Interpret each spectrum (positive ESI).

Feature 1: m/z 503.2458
371.1917, 84 "C16H27N4O6+ loss of C4H8N2O3"
300.1553, 293 "C13H22N3O5+"
213.0867, 50 "C9H13N2O4+"
204.0981, 79 "C7H14N3O4+"
187.0708, 515 "C7H11N2O4+"
159.0761, 112 "C6H11N2O3+"
133.0607, 115 "C4H9N2O3+"
86.0965, 1000 "C5H12N+"
74.9600, 41
Annotation: Tentative composition C20H35N6O9+. Another ion of the same compound would help confirm this. Retention 0.5 min.

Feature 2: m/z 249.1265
222.0445, 59
189.0761, 66
186.9684, 66
172.9526, 47
150.0582, 226 "C5H12NO2S+ loss of C5H9NO"
136.0619, 719
133.0317, 56 "C5H9O2S+ loss of C5H12N2O"
103.0391, 46 "C4H7O3+ loss of C6H14N2S"
86.0319, 49
85.0285, 594 "C4H5O2+ loss of C6H16N2OS"
74.0604, 54 "C3H8NO+ loss of C7H13NO2S"
72.0811, 1000 "C4H10N+ loss of C6H11NO3S"
70.0654, 40 "C4H8N+ loss of C6H13NO3S"
60.0811, 52 "C3H10N+ loss of C7H11NO3S"
Annotation: [M+H]+ of C10H20N2O3S; a weak lead is CSCCC(NC(=O)C(N)C(C)C)C(=O)O or something close to it. Class: Carboxylic acids and derivatives. Retention 0.5 min.
Ranked candidates for C10H20N2O3S [M+H]+: CSCCC(NC(=O)C(N)C(C)C)C(=O)O: 0.51 | none of these: 0.49

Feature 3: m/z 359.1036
279.9563, 46
262.1285, 55
261.1266, 1000 "C11H21N2O3S+ (*CC(C)(C)C(O)C(=O)NCCC(=O)NCCS)"
237.8709, 40
184.0962, 51 "C9H14NO3+ loss of C2H10NO4PS"
183.1497, 145 "C10H19N2O+ loss of CH5O6PS"
142.0863, 72 "C7H12NO2+"
132.0479, 61 "C5H10NOS+ (*CCC(=O)NCCS)"
129.1024, 75 "C6H13N2O+"
99.0556, 43 "C4H7N2O+"
88.0216, 149 "C3H6NS+"
86.0966, 138 "C5H12N+"
84.0810, 45 "C5H10N+"
70.0653, 346 "C4H8N+"
Annotation: [M+H]+ of C11H23N2O7PS, probably Phosphopantetheine, CC(C)(COP(=O)(O)O)C(O)C(=O)NCCC(=O)NCCS. Class: Organic phosphoric acids and derivatives. Retention 0.5 min.
Ranked candidates for C11H23N2O7PS [M+H]+: Phosphopantetheine, CC(C)(COP(=O)(O)O)C(O)C(=O)NCCC(=O)NCCS: 0.72 | 4'-Phosphopantetheine, CC(C)(COO[PH](=O)O)C(O)C(=O)NCCC(=O)NCCS: 0.07 | CC(C)(CO)C(OP(=O)(O)O)C(=O)NCCC(=O)NCCS: 0.03 | none of these: 0.18

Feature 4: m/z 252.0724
252.0727, 1000 "C9H10N5O4+ precursor"
234.0617, 169 "C9H8N5O3+ loss of H2O"
206.0674, 150 "C8H8N5O2+ loss of CH2O2"
192.0514, 319 "C7H6N5O2+ loss of C2H4O2"
188.0569, 227 "C8H6N5O+ loss of CH2O2 + H2O"
172.9526, 142
162.0777, 716 "C7H8N5+ loss of C2H2O4"
154.9416, 73
148.0625, 40 "C6H6N5+ loss of C3H4O4"
136.0759, 172
136.0618, 389 "C5H6N5+ loss of C4H4O4"
120.0806, 120
104.1069, 46
72.0815, 36
Annotation: [M+H]+ of C9H9N5O4; best candidate, uncertain: 2-(9H-purin-6-ylamino)butanedioic acid, O=C(O)CC(Nc1ncnc2[nH]cnc12)C(=O)O. Class: Carboxylic acids and derivatives. Retention 0.5 min.
Ranked candidates for C9H9N5O4 [M+H]+: 2-(9H-purin-6-ylamino)butanedioic acid, O=C(O)CC(Nc1ncnc2[nH]cnc12)C(=O)O: 0.68 | none of these: 0.32

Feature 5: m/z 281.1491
281.1467, 51 "C14H21N2O4+ precursor"
221.0180, 77
209.0721, 42
182.0809, 83 "C9H12NO3+ loss of C5H9NO"
136.0758, 802 "C8H10NO+ loss of C6H11NO3"
121.0842, 40
120.0809, 812 "C8H10N+ loss of C6H11NO4"
104.1068, 148 "C5H14NO+ loss of C9H7NO3"
84.0810, 40
77.0084, 39
72.0811, 1000 "C4H10N+"
70.0655, 55 "C4H8N+"
55.0547, 42 "C4H7+"
Annotation: [M+H]+ of C14H20N2O4; probably Val-Tyr, CC(C)C(N)C(=O)NC(Cc1ccc(O)cc1)C(=O)O or a near isomer. Class: Carboxylic acids and derivatives. Retention 0.5 min.
Ranked candidates for C14H20N2O4 [M+H]+: Val-Tyr, CC(C)C(N)C(=O)NC(Cc1ccc(O)cc1)C(=O)O: 0.84 | none of these: 0.16

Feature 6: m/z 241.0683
241.0680, 647 "C9H14NaO6+ precursor"
181.0473, 1000 "C7H10NaO4+ loss of C2H4O2"
160.0692, 36
159.0658, 374 "C7H11O4+ loss of C2H3NaO2"
153.0527, 45 "C6H10NaO3+ loss of C3H4O3"
151.9835, 116
120.0116, 66
112.0371, 41
109.9910, 33
88.9263, 30
83.0606, 153
74.0239, 26
65.9411, 25
Annotation: [M+Na]+ of C9H14O6, probably triacetin, CC(=O)OCC(COC(C)=O)OC(C)=O. Retention 0.6 min.
Ranked candidates for C9H14O6 [M+Na]+: triacetin, CC(=O)OCC(COC(C)=O)OC(C)=O: 0.85 | none of these: 0.15

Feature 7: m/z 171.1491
171.1493, 1000 "C9H19N2O+ precursor"
148.9773, 164
130.9663, 82
125.9614, 60
123.9403, 19
107.9502, 22
100.0757, 19
92.0497, 21
89.0710, 974 "C3H9N2O+ loss of C6H10"
86.0967, 26
83.0857, 212 "C6H11+ loss of C3H8N2O"
72.0810, 30
72.0447, 681 "C3H6NO+ loss of C6H13N"
55.0546, 68 "C4H7+ loss of C5H12N2O"
Annotation: Likely formula C9H18N2O ([M+H]+, ion C9H19N2O+). Retention 0.6 min.
Ranked candidates for C9H18N2O [M+H]+: 3-Cyclohexyl-1,1-dimethylurea, CN(C)C(=O)NC1CCCCC1: 0.28 | none of these: 0.72

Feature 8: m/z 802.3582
779.4562, 45
566.7734, 46
454.2316, 65
370.3754, 52
326.1703, 68 "C15H24N3O5+"
308.1605, 72
213.0871, 245 "C9H13N2O4+"
196.0604, 71 "C9H10NO4+"
185.0921, 146 "C8H13N2O3+"
183.1484, 83 "C10H19N2O+"
101.0712, 54 "C4H9N2O+"
86.0965, 1000 "C5H12N+"
84.0445, 56 "C4H6NO+"
70.0653, 270 "C4H8N+"
Annotation: Likely formula C32H51N9O15 ([M+H]+, ion C32H52N9O15+). A better scan would help confirm this. Retention 0.6 min.
Ranked candidates for C32H51N9O15 [M+H]+: CCC(C)C(NC(=O)C1CCCN1C(=O)C(N)CC(=O)O)C(=O)NC(CCC(N)=O)C(=O)NC(CC(N)=O)C(=O)NC(C(=O)NC(CC(=O)O)C(=O)O)C(C)O (in silico): 0.11 | none of these: 0.89

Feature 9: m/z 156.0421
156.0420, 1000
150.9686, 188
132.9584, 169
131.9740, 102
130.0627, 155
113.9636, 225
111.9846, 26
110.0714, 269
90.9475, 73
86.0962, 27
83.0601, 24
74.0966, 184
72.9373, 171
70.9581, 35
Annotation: Likely inorganic or metal-containing ion. A better scan would help confirm this. Retention 0.6 min.

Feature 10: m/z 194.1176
194.1176, 1000 "C11H16NO2+ precursor"
188.9246, 175
170.9141, 60
152.1093, 7
149.0604, 9
136.0472, 15
135.0441, 633 "C8H7O2+ loss of C3H9N"
107.0490, 41 "C7H7O+ loss of C4H9NO"
58.0656, 185 "C3H8N+ loss of C8H8O2"
Annotation: [M]+ of C11H16NO2; a weak lead is (4-carboxyphenyl)methyl-trimethylazanium, C[N+](C)(C)Cc1ccc(C(=O)O)cc1 or something close to it. Class: Benzene and substituted derivatives. Retention 0.7 min.
Ranked candidates for C11H16NO2 [M]+: (4-carboxyphenyl)methyl-trimethylazanium, C[N+](C)(C)Cc1ccc(C(=O)O)cc1: 0.43 | (3-carboxyphenyl)methyl-trimethylazanium, C[N+](C)(C)Cc1cccc(C(=O)O)c1: 0.03 | none of these: 0.54

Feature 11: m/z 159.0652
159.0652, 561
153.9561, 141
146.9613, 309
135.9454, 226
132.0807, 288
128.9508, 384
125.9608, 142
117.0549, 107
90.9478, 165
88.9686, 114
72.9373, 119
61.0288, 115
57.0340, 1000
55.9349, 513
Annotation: Tentative composition C7H11O4+. Retention 0.7 min.

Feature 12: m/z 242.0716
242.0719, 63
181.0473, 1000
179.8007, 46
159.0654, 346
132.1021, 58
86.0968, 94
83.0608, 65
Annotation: [M+Na]+ of C9H14O6, probably triacetin, CC(=O)OCC(COC(C)=O)OC(C)=O. Class: Glycerolipids. What was isolated is the M+1 isotope of that ion. Retention 0.7 min.

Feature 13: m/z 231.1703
210.9201, 35
192.9106, 147
174.9008, 28
161.0477, 26
146.0680, 21
120.0808, 38
86.0966, 112 "C5H12N+ loss of C6H11NO3"
85.0286, 90 "C4H5O2+ loss of C7H18N2O"
84.9598, 108
72.0811, 1000 "C4H10N+ loss of C7H13NO3"
69.8959, 22
55.0548, 27
Annotation: Likely formula C11H22N2O3 ([M+H]+, ion C11H23N2O3+). Class: Carboxylic acids and derivatives. Retention 0.9 min.
Ranked candidates for C11H22N2O3 [M+H]+: Valylleucine, CC(C)CC(NC(=O)C(N)C(C)C)C(=O)O: 0.18 | ValylIsoleucine, CCC(C)C(NC(=O)C(N)C(C)C)C(=O)O: 0.08 | none of these: 0.74

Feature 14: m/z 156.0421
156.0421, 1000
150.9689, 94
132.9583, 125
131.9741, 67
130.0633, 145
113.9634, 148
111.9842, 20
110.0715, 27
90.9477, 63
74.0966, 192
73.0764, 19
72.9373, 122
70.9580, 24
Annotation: Likely inorganic or metal-containing ion. A better scan would help confirm this. Retention 1.1 min.

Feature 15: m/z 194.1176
194.1175, 1000 "C11H16NO2+ precursor"
188.9248, 58
170.9138, 15
149.0600, 8
147.0632, 9
136.0476, 27
135.0440, 730 "C8H7O2+ loss of C3H9N"
107.0489, 38 "C7H7O+ loss of C4H9NO"
58.0656, 234 "C3H8N+ loss of C8H8O2"
Annotation: [M]+ of C11H16NO2; best candidate, uncertain: (4-carboxyphenyl)methyl-trimethylazanium, C[N+](C)(C)Cc1ccc(C(=O)O)cc1. Retention 1.2 min.
Ranked candidates for C11H16NO2 [M]+: (4-carboxyphenyl)methyl-trimethylazanium, C[N+](C)(C)Cc1ccc(C(=O)O)cc1: 0.58 | (3-carboxyphenyl)methyl-trimethylazanium, C[N+](C)(C)Cc1cccc(C(=O)O)c1: 0.06 | none of these: 0.36

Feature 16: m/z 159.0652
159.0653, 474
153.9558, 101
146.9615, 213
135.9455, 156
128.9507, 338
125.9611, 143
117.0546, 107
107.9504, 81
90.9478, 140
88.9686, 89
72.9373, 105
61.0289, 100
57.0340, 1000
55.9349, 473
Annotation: Tentative composition C7H11O4+. Possibly formed in the source. Retention 1.2 min.

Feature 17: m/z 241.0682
241.0682, 635 "C9H14NaO6+ precursor"
234.2798, 21
181.0471, 1000 "C7H10NaO4+ loss of C2H4O2"
159.0651, 326 "C7H11O4+ loss of C2H3NaO2"
144.8160, 23
117.0541, 19
58.0493, 16
57.0339, 32
Annotation: [M+Na]+ of C9H14O6, probably triacetin, CC(=O)OCC(COC(C)=O)OC(C)=O. Class: Glycerolipids. Retention 1.2 min.
Ranked candidates for C9H14O6 [M+Na]+: triacetin, CC(=O)OCC(COC(C)=O)OC(C)=O: 0.78 | none of these: 0.22

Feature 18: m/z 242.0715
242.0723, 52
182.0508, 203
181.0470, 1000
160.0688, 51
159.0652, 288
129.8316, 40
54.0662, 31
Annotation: [M+Na]+ of C9H14O6, probably triacetin, CC(=O)OCC(COC(C)=O)OC(C)=O. Class: Glycerolipids. What was isolated is the M+1 isotope of that ion. Retention 1.3 min.

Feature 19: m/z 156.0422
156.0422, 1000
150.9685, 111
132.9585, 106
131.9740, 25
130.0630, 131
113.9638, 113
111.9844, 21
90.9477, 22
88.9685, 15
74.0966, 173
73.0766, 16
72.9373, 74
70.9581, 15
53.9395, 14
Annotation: Formula: undetermined. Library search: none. Retention 1.6 min.

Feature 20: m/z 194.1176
194.1176, 1000 "C11H16NO2+ precursor"
188.9242, 44
136.0474, 21
135.0440, 710 "C8H7O2+ loss of C3H9N"
107.0491, 30 "C7H7O+ loss of C4H9NO"
58.0656, 190 "C3H8N+ loss of C8H8O2"
Annotation: [M]+ of C11H16NO2; best candidate, uncertain: (4-carboxyphenyl)methyl-trimethylazanium, C[N+](C)(C)Cc1ccc(C(=O)O)cc1. Retention 1.7 min.
Ranked candidates for C11H16NO2 [M]+: (4-carboxyphenyl)methyl-trimethylazanium, C[N+](C)(C)Cc1ccc(C(=O)O)cc1: 0.58 | (3-carboxyphenyl)methyl-trimethylazanium, C[N+](C)(C)Cc1cccc(C(=O)O)c1: 0.06 | none of these: 0.36

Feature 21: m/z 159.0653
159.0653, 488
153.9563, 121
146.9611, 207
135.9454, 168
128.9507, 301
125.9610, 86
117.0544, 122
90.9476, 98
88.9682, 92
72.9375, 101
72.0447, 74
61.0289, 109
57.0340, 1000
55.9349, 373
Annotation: Tentative composition C7H11O4+. Possibly formed in the source. Retention 1.7 min.

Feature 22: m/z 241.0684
241.0685, 618 "C9H14NaO6+ precursor"
182.0520, 23
181.0472, 1000 "C7H10NaO4+ loss of C2H4O2"
159.0653, 372 "C7H11O4+ loss of C2H3NaO2"
126.1515, 18
99.0432, 16
57.0339, 17
Annotation: [M+Na]+ of C9H14O6; best candidate, uncertain: triacetin, CC(=O)OCC(COC(C)=O)OC(C)=O. Class: Glycerolipids. Retention 1.8 min.
Ranked candidates for C9H14O6 [M+Na]+: triacetin, CC(=O)OCC(COC(C)=O)OC(C)=O: 0.69 | none of these: 0.31

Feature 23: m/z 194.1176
194.1175, 1000 "C11H16NO2+ precursor"
188.9243, 9
170.9139, 7
136.0475, 10
135.0440, 679 "C8H7O2+ loss of C3H9N"
107.0489, 33 "C7H7O+ loss of C4H9NO"
58.0656, 219 "C3H8N+ loss of C8H8O2"
Annotation: [M]+ of C11H16NO2; best candidate, uncertain: (4-carboxyphenyl)methyl-trimethylazanium, C[N+](C)(C)Cc1ccc(C(=O)O)cc1. Retention 2.2 min.
Ranked candidates for C11H16NO2 [M]+: (4-carboxyphenyl)methyl-trimethylazanium, C[N+](C)(C)Cc1ccc(C(=O)O)cc1: 0.58 | (3-carboxyphenyl)methyl-trimethylazanium, C[N+](C)(C)Cc1cccc(C(=O)O)c1: 0.06 | none of these: 0.36

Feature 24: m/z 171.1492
171.1492, 1000 "C9H19N2O+ precursor"
148.9773, 158
130.9665, 94
125.9611, 29
107.9502, 24
92.0496, 24
89.9399, 23
89.0710, 974 "C3H9N2O+ loss of C6H10"
83.0856, 211 "C6H11+ loss of C3H8N2O"
72.0809, 17
72.0447, 682 "C3H6NO+ loss of C6H13N"
55.0547, 87 "C4H7+ loss of C5H12N2O"
Annotation: Likely formula C9H18N2O ([M+H]+, ion C9H19N2O+). Retention 2.2 min.
Ranked candidates for C9H18N2O [M+H]+: 3-Cyclohexyl-1,1-dimethylurea, CN(C)C(=O)NC1CCCCC1: 0.28 | none of these: 0.72

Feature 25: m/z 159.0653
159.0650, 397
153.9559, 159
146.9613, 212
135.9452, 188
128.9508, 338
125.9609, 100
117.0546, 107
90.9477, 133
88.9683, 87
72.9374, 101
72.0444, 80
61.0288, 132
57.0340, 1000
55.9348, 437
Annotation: Tentative composition C7H11O4+. Possibly formed in the source. Retention 2.2 min.

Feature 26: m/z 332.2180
240.0353, 49
233.1495, 501 "C10H21N2O4+ loss of C5H9NO"
215.1398, 59 "C10H19N2O3+ loss of C5H11NO2"
201.1232, 583 "C9H17N2O3+ loss of C6H13NO2"
187.1433, 62 "C9H19N2O2+ loss of C6H11NO3"
173.1284, 612 "C8H17N2O2+ loss of C7H13NO3"
138.0919, 66 "C8H12NO+ loss of C7H18N2O4"
132.1019, 108 "C6H14NO2+"
128.1069, 431 "C7H14NO+"
111.0917, 51 "C6H11N2+"
86.0964, 212 "C5H12N+"
84.0809, 54 "C5H10N+"
74.0604, 332 "C3H8NO+"
72.0810, 1000 "C4H10N+"
Annotation: Likely formula C15H29N3O5 ([M+H]+, ion C15H30N3O5+). Class: Polypeptides. Retention 2.3 min.
Ranked candidates for C15H29N3O5 [M+H]+: Val-Thr-Leu, CC(C)CC(NC(=O)C(NC(=O)C(N)C(C)C)C(C)O)C(=O)O: 0.16 | Val-Thr-Ile, CCC(C)C(NC(=O)C(NC(=O)C(N)C(C)C)C(C)O)C(=O)O: 0.06 | none of these: 0.78

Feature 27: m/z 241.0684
241.0681, 641 "C9H14NaO6+ precursor"
181.0470, 1000 "C7H10NaO4+ loss of C2H4O2"
159.0650, 410 "C7H11O4+ loss of C2H3NaO2"
125.0424, 21
103.9355, 25
83.0104, 31
52.0141, 16
Annotation: [M+Na]+ of C9H14O6; best candidate, uncertain: triacetin, CC(=O)OCC(COC(C)=O)OC(C)=O. Class: Glycerolipids. Retention 2.3 min.
Ranked candidates for C9H14O6 [M+Na]+: triacetin, CC(=O)OCC(COC(C)=O)OC(C)=O: 0.69 | none of these: 0.31

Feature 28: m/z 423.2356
423.2346, 180 "C19H31N6O5+ precursor"
268.1651, 28
255.1458, 167 "C11H19N4O3+ loss of C8H12N2O2"
237.1353, 43 "C11H17N4O2+ loss of C8H14N2O3"
169.0971, 432 "C8H13N2O2+"
156.0769, 1000 "C6H10N3O2+"
141.1022, 216 "C7H13N2O+"
129.1021, 28
110.0714, 312 "C5H8N3+"
86.0964, 40 "C5H12N+"
84.0808, 54 "C5H10N+"
84.0444, 31
72.0809, 49 "C4H10N+"
70.0655, 344 "C4H8N+"
Annotation: Likely formula C19H30N6O5 ([M+H]+, ion C19H31N6O5+). Retention 2.3 min.
Ranked candidates for C19H30N6O5 [M+H]+: CC(NC(=O)C1CCCN1)C(=O)NC(C(=O)NC(Cc1cnc[nH]1)C(=O)O)C(C)C (in silico): 0.13 | CC(N)C(=O)N1CCCC1C(=O)NC(C(=O)NC(Cc1cnc[nH]1)C(=O)O)C(C)C (in silico): 0.08 | none of these: 0.79

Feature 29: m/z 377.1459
377.1463, 882 "C17H21N4O6+ precursor"
373.7106, 68
364.4291, 73
278.0991, 65
243.0884, 1000 "C12H11N4O2+ loss of C5H10O4"
221.8145, 84
118.1521, 73
110.0711, 118 "C5H8N3+"
84.0807, 136 "C5H10N+"
70.0654, 360 "C4H8N+"
Annotation: [M+H]+ of C17H20N4O6; best candidate, uncertain: Riboflavin, Cc1cc2nc3c(=O)[nH]c(=O)nc-3n(CC(O)C(O)C(O)CO)c2cc1C. Class: Pteridines and derivatives. Retention 2.4 min.
Ranked candidates for C17H20N4O6 [M+H]+: Riboflavin, Cc1cc2nc3c(=O)[nH]c(=O)nc-3n(CC(O)C(O)C(O)CO)c2cc1C: 0.62 | Cc1ccc2c(nc3c(=O)[nH]c(=O)nc-3n2CC(O)C(O)C(O)CO)c1C: 0.04 | none of these: 0.34

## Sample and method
Organism or sample type: Mus musculus
Acquired on: Q Exactive
Sample: material: ileum; extract: methanol-water (1:1); method: reverse phase C18, positive ESI, Q Exactive
Title: ABX 3D Mouse Plates 1-16
Tags: 3DMouse
Accession: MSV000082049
